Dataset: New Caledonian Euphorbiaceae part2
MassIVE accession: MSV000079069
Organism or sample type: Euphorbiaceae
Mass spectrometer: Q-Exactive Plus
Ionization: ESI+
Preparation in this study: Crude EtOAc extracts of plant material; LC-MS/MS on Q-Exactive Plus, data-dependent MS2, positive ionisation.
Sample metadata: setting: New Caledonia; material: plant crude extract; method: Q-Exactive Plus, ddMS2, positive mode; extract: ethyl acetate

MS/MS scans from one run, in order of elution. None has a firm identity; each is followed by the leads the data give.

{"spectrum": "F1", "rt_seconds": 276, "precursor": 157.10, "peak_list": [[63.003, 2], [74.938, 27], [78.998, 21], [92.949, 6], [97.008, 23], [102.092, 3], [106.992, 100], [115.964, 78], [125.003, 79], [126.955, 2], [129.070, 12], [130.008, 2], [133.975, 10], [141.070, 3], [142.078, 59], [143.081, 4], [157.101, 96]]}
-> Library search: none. No confident formula. Low-mass fragments fit 129.070 C10H9+.

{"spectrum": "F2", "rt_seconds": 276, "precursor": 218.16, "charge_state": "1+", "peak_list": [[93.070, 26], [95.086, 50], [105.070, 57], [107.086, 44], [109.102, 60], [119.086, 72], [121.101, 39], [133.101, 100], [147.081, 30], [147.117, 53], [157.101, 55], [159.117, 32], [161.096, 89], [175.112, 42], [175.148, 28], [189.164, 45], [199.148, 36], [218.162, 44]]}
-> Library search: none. No confident formula.

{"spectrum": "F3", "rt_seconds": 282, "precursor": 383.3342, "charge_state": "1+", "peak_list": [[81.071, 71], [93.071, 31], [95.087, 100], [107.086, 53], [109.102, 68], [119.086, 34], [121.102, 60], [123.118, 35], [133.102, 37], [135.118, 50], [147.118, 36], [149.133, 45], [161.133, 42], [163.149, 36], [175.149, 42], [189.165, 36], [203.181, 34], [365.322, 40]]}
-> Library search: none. No confident formula. Low-mass fragments fit 119.086 C9H11+, 109.102 C8H13+, 107.086 C8H11+.

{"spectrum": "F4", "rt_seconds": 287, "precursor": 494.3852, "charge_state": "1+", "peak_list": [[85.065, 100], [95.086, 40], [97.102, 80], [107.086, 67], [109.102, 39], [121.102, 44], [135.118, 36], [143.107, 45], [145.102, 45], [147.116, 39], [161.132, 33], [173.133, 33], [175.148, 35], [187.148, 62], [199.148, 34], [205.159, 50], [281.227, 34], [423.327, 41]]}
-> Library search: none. No confident formula. Low-mass fragments fit 143.107 C8H15O2+, 109.102 C8H13+, 107.086 C8H11+, 97.102 C7H13+, 95.086 C7H11+, 85.065 C5H9O+.

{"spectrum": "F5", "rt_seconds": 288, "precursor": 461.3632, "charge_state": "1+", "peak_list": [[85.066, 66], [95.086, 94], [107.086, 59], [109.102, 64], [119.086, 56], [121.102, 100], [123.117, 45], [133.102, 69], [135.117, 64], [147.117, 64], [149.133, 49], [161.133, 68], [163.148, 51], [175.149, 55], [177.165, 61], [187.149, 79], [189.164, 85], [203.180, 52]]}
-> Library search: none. No confident formula. Low-mass fragments fit 119.086 C9H11+, 109.102 C8H13+, 107.086 C8H11+, 95.086 C7H11+, 85.066 C5H9O+.

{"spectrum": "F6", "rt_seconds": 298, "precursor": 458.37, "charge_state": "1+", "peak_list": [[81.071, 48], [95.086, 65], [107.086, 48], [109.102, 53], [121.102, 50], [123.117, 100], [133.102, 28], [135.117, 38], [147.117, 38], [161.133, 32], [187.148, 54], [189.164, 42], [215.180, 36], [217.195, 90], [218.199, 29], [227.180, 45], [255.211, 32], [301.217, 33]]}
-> Ion C30H49O3+, likely [M+H]+ of C30H48O3; structure open. What was isolated is the M+1 isotope of that ion.

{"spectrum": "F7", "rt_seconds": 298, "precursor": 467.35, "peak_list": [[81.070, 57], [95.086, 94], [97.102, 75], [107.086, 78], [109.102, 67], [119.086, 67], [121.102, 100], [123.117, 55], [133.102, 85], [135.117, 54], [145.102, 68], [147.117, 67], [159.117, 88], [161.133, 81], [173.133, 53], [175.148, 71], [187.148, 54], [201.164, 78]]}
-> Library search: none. No confident formula. Low-mass fragments fit 119.086 C9H11+, 109.102 C8H13+, 107.086 C8H11+, 97.102 C7H13+, 95.086 C7H11+, 81.070 C6H9+.

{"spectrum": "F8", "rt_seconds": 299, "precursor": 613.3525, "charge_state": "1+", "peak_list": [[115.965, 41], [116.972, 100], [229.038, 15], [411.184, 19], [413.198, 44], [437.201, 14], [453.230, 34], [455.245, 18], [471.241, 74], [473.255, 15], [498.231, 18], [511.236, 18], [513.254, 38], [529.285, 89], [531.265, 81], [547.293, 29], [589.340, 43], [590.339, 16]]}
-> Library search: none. No confident formula.
